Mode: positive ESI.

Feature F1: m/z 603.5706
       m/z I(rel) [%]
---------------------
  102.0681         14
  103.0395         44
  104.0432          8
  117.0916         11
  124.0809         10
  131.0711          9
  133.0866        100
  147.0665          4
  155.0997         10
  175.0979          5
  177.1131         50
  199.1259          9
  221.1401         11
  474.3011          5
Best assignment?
By mass alone: 133.0866 C6H13O3+, 131.0711 C6H11O3+, 117.0916 C6H13O2+, 103.0395 C4H7O3+. Eluted at 5.0 min.

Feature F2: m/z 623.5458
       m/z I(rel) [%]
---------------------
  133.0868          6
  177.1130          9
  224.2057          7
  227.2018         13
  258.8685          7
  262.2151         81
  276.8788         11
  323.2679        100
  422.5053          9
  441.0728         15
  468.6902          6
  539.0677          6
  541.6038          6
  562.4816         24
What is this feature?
Ion formula probably C34H72N4NaO4+. This ion alone may not settle the call. Eluted at 5.2 min.
Peak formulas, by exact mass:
  562.4816: C33H65NNaO4+ loss of CH7N3
  262.2151: C15H29NNaO+
  227.2018: C14H27O2+

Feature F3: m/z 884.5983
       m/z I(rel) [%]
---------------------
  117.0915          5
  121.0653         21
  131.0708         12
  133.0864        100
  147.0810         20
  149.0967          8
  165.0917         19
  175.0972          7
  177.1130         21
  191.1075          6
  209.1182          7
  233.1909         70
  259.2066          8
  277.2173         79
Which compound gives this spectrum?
Likely formula C44H82O16 ([M+NH4]+, ion C44H86NO16+). Eluted at 5.4 min.
Peak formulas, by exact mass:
  277.2173: C18H29O2+
  259.2066: C18H27O+
  233.1909: C16H25O+
  209.1182: C12H17O3+
  191.1075: C12H15O2+
  177.1130: C8H17O4+
  175.0972: C8H15O4+
  165.0917: C10H13O2+
  149.0967: C10H13O+
  147.0810: C10H11O+
  133.0864: C6H13O3+
  131.0708: C6H11O3+
  121.0653: C8H9O+
  117.0915: C6H13O2+
Candidates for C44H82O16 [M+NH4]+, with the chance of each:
  0.42 CC(C)(C)CC(C)(C)c1ccc(OCCOCCOCCOCCOCCOCCOCCOCCOCCOCCOCCOCCOCCOCCOCCO)cc1
  0.12 CCCCCCCCc1ccc(OCCOCCOCCOCCOCCOCCOCCOCCOCCOCCOCCOCCOCCOCCOCCO)cc1
  0.46 none of these

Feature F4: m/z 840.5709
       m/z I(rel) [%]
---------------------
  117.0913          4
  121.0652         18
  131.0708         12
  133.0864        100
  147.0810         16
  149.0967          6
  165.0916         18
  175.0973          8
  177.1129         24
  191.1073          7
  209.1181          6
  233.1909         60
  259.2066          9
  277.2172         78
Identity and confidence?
Likely formula C42H78O15 ([M+NH4]+, ion C42H82NO15+). Eluted at 5.4 min.
Peak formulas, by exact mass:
  277.2172: C18H29O2+
  259.2066: C18H27O+
  233.1909: C16H25O+
  209.1181: C12H17O3+
  191.1073: C12H15O2+
  177.1129: C8H17O4+
  175.0973: C8H15O4+
  165.0916: C10H13O2+
  149.0967: C10H13O+
  147.0810: C10H11O+
  133.0864: C6H13O3+
  131.0708: C6H11O3+
  121.0652: C8H9O+
  117.0913: C6H13O2+
Candidates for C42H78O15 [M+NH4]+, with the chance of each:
  0.45 Triton X-100.14, CC(C)(C)CC(C)(C)c1ccc(OCCOCCOCCOCCOCCOCCOCCOCCOCCOCCOCCOCCOCCOCCO)cc1
  0.15 CCCCCCCCc1ccc(OCCOCCOCCOCCOCCOCCOCCOCCOCCOCCOCCOCCOCCOCCO)cc1
  0.40 none of these

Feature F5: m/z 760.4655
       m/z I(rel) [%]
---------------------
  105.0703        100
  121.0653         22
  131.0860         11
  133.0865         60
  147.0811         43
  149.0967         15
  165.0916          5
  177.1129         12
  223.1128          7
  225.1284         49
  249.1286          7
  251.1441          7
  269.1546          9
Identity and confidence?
By mass alone: 149.0967 C10H13O+, 133.0865 C6H13O3+, 131.0860 C10H11+, 121.0653 C8H9O+, 105.0703 C8H9+. Eluted at 5.5 min.

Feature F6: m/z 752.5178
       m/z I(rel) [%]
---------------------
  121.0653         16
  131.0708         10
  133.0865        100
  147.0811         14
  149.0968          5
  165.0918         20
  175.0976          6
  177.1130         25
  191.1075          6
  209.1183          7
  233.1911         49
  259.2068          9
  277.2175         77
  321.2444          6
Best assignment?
[M+NH4]+ of C38H70O13; a weak lead is CC(C)(C)CC(C)(C)c1ccc(OCCOCCOCCOCCOCCOCCOCCOCCOCCOCCOCCOCCO)cc1 or something close to it. Eluted at 5.6 min.
Peak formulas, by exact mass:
  321.2444: C20H33O3+
  277.2175: C18H29O2+
  259.2068: C18H27O+
  233.1911: C16H25O+
  209.1183: C12H17O3+
  191.1075: C12H15O2+
  177.1130: C8H17O4+
  175.0976: C8H15O4+
  165.0918: C10H13O2+
  149.0968: C10H13O+
  147.0811: C10H11O+
  133.0865: C6H13O3+
  131.0708: C6H11O3+
  121.0653: C8H9O+
Candidates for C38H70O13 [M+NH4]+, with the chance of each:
  0.42 CC(C)(C)CC(C)(C)c1ccc(OCCOCCOCCOCCOCCOCCOCCOCCOCCOCCOCCOCCO)cc1
  0.17 CCCCCCCCc1ccc(OCCOCCOCCOCCOCCOCCOCCOCCOCCOCCOCCOCCO)cc1
  0.41 none of these

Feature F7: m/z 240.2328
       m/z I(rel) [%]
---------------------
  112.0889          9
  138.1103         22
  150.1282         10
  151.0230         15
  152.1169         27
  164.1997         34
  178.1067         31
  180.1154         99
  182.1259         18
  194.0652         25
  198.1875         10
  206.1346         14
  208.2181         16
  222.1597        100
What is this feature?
Ion formula probably C15H30NO+. A better scan would help confirm this. Much of the strong signal is not assigned to this ion. Eluted at 5.6 min.

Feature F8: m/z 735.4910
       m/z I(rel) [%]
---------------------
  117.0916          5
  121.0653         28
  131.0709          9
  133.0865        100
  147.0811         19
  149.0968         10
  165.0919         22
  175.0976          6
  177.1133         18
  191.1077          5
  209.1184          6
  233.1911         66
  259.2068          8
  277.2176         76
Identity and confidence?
[M+H]+ of C38H70O13; a weak lead is CCCCCCCCc1ccc(OCCOCCOCCOCCOCCOCCOCCOCCOCCOCCOCCOCCO)cc1 or something close to it. Eluted at 5.7 min.
Peak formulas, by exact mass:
  277.2176: C18H29O2+
  259.2068: C18H27O+
  233.1911: C16H25O+
  209.1184: C12H17O3+
  191.1077: C12H15O2+
  177.1133: C8H17O4+
  175.0976: C8H15O4+
  165.0919: C10H13O2+
  149.0968: C10H13O+
  147.0811: C10H11O+
  133.0865: C6H13O3+
  131.0709: C6H11O3+
  121.0653: C8H9O+
  117.0916: C6H13O2+
Candidates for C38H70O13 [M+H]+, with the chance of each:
  0.30 CC(C)(C)CC(C)(C)c1ccc(OCCOCCOCCOCCOCCOCCOCCOCCOCCOCCOCCOCCO)cc1
  0.16 CCCCCCCCc1ccc(OCCOCCOCCOCCOCCOCCOCCOCCOCCOCCOCCOCCO)cc1
  0.54 none of these

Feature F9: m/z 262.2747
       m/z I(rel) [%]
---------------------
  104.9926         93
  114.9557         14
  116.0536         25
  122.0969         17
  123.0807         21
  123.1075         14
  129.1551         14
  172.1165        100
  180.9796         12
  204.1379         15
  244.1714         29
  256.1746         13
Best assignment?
Unknown. Eluted at 5.7 min.

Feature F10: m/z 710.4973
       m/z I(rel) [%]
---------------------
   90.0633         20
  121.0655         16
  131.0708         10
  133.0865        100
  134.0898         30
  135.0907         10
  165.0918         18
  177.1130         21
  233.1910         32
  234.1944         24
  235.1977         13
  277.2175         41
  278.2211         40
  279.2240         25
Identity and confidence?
Likely formula C36H66O12 ([M+NH4]+, ion C36H70NO12+). What was isolated is the M+2 isotope of that ion. Eluted at 5.8 min.

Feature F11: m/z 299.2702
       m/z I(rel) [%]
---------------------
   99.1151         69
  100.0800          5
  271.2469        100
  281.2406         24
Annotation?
The ion is C17H35N2O2+. A better scan would help confirm this. Much of the strong signal is not assigned to this ion. Eluted at 5.8 min.

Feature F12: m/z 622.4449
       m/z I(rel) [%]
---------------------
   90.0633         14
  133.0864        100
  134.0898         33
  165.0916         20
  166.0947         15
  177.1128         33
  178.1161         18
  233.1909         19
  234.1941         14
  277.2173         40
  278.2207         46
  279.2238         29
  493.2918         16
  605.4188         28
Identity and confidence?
[M+NH4]+ of C32H58O10; a weak lead is CCCCCCCCc1ccc(OCCOCCOCCOCCOCCOCCOCCOCCOCCO)cc1 or something close to it. Likely class: Benzene and substituted derivatives. What was isolated is the M+2 isotope of that ion. Eluted at 5.8 min.

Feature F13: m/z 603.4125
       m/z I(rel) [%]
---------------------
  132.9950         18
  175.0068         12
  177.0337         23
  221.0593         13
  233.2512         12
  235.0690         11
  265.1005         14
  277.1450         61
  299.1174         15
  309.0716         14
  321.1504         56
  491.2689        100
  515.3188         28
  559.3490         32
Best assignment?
Ion formula probably C32H59O10+. A better scan would help confirm this. Eluted at 5.8 min.

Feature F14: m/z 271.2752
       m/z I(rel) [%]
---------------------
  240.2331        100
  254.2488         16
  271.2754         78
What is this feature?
[M+H]+ of C16H34N2O; a weak lead is N-[3-(methylamino)propyl]dodecanamide, CCCCCCCCCCCC(=O)NCCCNC or something close to it. Eluted at 5.9 min.
Peak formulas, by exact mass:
  271.2754: C16H35N2O+ (precursor)
  254.2488: C16H32NO+ loss of NH3
  240.2331: C15H30NO+ loss of CH5N
Candidates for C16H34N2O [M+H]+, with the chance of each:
  0.67 N-[3-(methylamino)propyl]dodecanamide, CCCCCCCCCCCC(=O)NCCCNC
  0.33 none of these

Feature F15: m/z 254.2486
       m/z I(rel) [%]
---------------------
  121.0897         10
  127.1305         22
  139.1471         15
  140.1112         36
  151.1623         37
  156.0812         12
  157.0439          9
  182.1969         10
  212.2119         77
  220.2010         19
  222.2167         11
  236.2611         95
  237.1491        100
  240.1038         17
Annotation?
The ion is C16H32NO+. A better scan would help confirm this. Much of the strong signal is not assigned to this ion. Eluted at 5.9 min.

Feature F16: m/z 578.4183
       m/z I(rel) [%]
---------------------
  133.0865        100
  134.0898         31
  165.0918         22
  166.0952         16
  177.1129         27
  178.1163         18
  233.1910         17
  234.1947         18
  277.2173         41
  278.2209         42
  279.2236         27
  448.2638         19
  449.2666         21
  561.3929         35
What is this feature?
Ion formula probably C30H58NO9+. What was isolated is the M+2 isotope of that ion. Eluted at 5.9 min.

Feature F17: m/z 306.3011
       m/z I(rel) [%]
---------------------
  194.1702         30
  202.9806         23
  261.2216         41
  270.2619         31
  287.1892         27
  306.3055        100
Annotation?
Ion formula probably C17H40NO3+. This ion alone may not settle the call. Eluted at 6.0 min.

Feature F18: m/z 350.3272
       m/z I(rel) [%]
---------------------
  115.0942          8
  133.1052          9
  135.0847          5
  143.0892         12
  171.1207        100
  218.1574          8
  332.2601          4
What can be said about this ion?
Ion formula probably C19H44NO4+. This spectrum alone may not be enough to confirm it. Much of the strong signal is not assigned to this ion. Eluted at 6.0 min.

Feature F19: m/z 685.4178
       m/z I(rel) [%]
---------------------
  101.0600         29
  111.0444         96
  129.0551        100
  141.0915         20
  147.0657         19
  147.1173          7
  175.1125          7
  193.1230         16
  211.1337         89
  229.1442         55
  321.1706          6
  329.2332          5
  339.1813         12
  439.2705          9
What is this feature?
Ion formula probably C36H61O12+. Eluted at 6.1 min.
Peak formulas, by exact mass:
  439.2705: C24H39O7+
  339.1813: C18H27O6+
  329.2332: C18H33O5+
  321.1706: C18H25O5+
  229.1442: C12H21O4+
  211.1337: C12H19O3+
  193.1230: C12H17O2+
  175.1125: C12H15O+
  147.1173: C11H15+
  147.0657: C6H11O4+
  141.0915: C8H13O2+
  129.0551: C6H9O3+
  111.0444: C6H7O2+
  101.0600: C5H9O2+
Candidates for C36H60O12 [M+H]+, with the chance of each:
  0.13 O=C1CCCCC(=O)OCCCCCCOC(=O)CCCCC(=O)OCCCCCCOC(=O)CCCCC(=O)OCCCCCCO1 (in silico)
  0.87 none of these

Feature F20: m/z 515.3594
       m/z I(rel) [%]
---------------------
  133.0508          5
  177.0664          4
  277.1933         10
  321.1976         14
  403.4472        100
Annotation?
The ion is C28H51O8+. A better scan would help confirm this. Much of the strong signal is not assigned to this ion. Eluted at 6.1 min.

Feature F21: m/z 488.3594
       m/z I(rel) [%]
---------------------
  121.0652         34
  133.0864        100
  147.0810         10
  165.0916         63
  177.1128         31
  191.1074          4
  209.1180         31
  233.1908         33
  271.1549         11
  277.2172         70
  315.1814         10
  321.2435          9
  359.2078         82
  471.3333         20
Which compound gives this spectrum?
[M+NH4]+ of C26H46O7, probably CC(C)(C)CC(C)(C)c1ccc(OCCOCCOCCOCCOCCOCCO)cc1. Eluted at 6.1 min.
Peak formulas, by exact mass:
  471.3333: C26H47O7+ loss of NH3
  359.2078: C18H31O7+
  315.1814: C16H27O6+
  271.1549: C14H23O5+
  233.1908: C16H25O+
  209.1180: C12H17O3+
  191.1074: C12H15O2+
  165.0916: C10H13O2+
  147.0810: C10H11O+
  121.0652: C8H9O+
Candidates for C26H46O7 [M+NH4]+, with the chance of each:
  0.73 CC(C)(C)CC(C)(C)c1ccc(OCCOCCOCCOCCOCCOCCO)cc1
  0.27 none of these

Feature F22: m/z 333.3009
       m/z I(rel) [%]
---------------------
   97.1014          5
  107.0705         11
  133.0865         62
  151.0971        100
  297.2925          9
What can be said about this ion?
[M+H]+ of C19H40O4; a weak lead is 2-[2-(2-tridecoxyethoxy)ethoxy]ethanol, CCCCCCCCCCCCCOCCOCCOCCO or something close to it. Eluted at 6.1 min.
Peak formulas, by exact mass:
  151.0971: C6H15O4+
  107.0705: C4H11O3+
  97.1014: C7H13+
Candidates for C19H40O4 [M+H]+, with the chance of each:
  0.33 2-[2-(2-tridecoxyethoxy)ethoxy]ethanol, CCCCCCCCCCCCCOCCOCCOCCO
  0.08 2-[2-[2-(11-methyldodecoxy)ethoxy]ethoxy]ethanol, CC(C)CCCCCCCCCCOCCOCCOCCO
  0.59 none of these

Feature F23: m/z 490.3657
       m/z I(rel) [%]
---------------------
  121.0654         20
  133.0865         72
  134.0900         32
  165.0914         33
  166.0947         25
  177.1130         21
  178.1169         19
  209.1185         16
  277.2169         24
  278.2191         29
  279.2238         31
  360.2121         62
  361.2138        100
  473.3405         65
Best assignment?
Ion formula probably C26H50NO7+. What was isolated is the M+2 isotope of that ion. Eluted at 6.2 min.

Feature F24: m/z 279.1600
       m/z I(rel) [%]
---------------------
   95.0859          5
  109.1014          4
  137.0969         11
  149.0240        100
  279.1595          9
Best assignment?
[M+H]+ of C16H22O4; a weak lead is Dibutyl phthalate, CCCCOC(=O)c1ccccc1C(=O)OCCCC or something close to it. Eluted at 6.2 min.
Peak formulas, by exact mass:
  279.1595: C16H23O4+ (precursor)
  149.0240: C8H5O3+
  137.0969: C9H13O+
  109.1014: C8H13+
  95.0859: C7H11+
Candidates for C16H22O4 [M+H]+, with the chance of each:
  0.51 Dibutyl phthalate, CCCCOC(=O)c1ccccc1C(=O)OCCCC
  0.07 Diisobutyl phthalate, CC(C)COC(=O)c1ccccc1C(=O)OCC(C)C
  0.05 MEHP, CCCCC(CC)COC(=O)c1ccccc1C(=O)O
  0.37 none of these

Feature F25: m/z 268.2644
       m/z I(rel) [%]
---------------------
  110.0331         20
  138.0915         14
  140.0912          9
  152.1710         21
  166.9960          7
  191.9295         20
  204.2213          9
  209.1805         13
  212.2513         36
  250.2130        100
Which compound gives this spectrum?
The ion is C17H34NO+. A better scan would help confirm this. Much of the strong signal is not assigned to this ion. Eluted at 6.2 min.

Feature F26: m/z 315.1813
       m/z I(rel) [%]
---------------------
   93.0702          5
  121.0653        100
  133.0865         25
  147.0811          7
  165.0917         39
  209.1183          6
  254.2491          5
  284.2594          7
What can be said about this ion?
Tentatively 2-[2-[2-[2-(2-phenoxyethoxy)ethoxy]ethoxy]ethoxy]ethanol, OCCOCCOCCOCCOCCOc1ccccc1 (C16H26O6, [M+H]+). Eluted at 6.3 min.
Peak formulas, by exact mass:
  209.1183: C12H17O3+
  165.0917: C10H13O2+
  147.0811: C10H11O+
  133.0865: C6H13O3+
  121.0653: C8H9O+
  93.0702: C7H9+
Candidates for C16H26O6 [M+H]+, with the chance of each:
  0.64 2-[2-[2-[2-(2-phenoxyethoxy)ethoxy]ethoxy]ethoxy]ethanol, OCCOCCOCCOCCOCCOc1ccccc1
  0.36 none of these

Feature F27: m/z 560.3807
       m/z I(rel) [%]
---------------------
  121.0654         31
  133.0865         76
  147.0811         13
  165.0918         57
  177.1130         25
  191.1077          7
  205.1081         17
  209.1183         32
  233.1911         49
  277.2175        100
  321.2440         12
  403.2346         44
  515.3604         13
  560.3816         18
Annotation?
Likely formula C29H50O9 ([M+NH4]+, ion C29H54NO9+). Eluted at 6.3 min.
Peak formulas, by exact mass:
  560.3816: C29H54NO9+ (precursor)
  515.3604: C28H51O8+ loss of CH3NO
  403.2346: C20H35O8+
  321.2440: C20H33O3+
  277.2175: C18H29O2+
  233.1911: C16H25O+
  209.1183: C12H17O3+
  205.1081: C9H17O5+
  191.1077: C12H15O2+
  177.1130: C8H17O4+
  165.0918: C10H13O2+
  147.0811: C10H11O+
  133.0865: C6H13O3+
  121.0654: C8H9O+
Candidates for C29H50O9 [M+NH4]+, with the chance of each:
  0.12 CC(C)(C)CC(C)(C)c1ccc(OCCOCCOCCOCCOCCOCCOCCOC=O)cc1 (in silico)
  0.88 none of these

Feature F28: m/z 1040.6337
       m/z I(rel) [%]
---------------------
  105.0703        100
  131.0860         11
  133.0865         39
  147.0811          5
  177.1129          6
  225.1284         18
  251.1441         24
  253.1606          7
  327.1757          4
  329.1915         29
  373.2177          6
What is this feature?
By mass alone: 133.0865 C6H13O3+, 131.0860 C10H11+, 105.0703 C8H9+. Eluted at 6.4 min.

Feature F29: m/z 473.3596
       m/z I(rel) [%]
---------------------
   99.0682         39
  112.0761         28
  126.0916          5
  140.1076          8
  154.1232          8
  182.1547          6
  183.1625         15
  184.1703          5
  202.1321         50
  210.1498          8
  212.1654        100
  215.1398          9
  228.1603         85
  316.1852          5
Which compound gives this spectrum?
Tentative formulas, best first: C25H49N2O6+ (score 0.64, explains 97%). Assuming C25H49N2O6+: assigned ions: 228.1603 C12H22NO3+, 215.1398 C10H19N2O3+, 212.1654 C12H22NO2+, 210.1498 C12H20NO2+, 184.1703 C11H22NO+, 182.1547 C11H20NO+, 154.1232 C9H16NO+, 140.1076 C8H14NO+, 126.0916 C7H12NO+, 112.0761 C6H10NO+. Eluted at 6.5 min.

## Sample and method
Species: Homo sapiens
Instrument: LTQ Orbitrap Velos
Preparation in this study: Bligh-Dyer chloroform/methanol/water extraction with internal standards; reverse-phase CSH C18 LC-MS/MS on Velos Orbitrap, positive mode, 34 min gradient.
Sample: treatment: mock infection; material: cells; strain: HEK293T-ACE2; time: 24 h
Data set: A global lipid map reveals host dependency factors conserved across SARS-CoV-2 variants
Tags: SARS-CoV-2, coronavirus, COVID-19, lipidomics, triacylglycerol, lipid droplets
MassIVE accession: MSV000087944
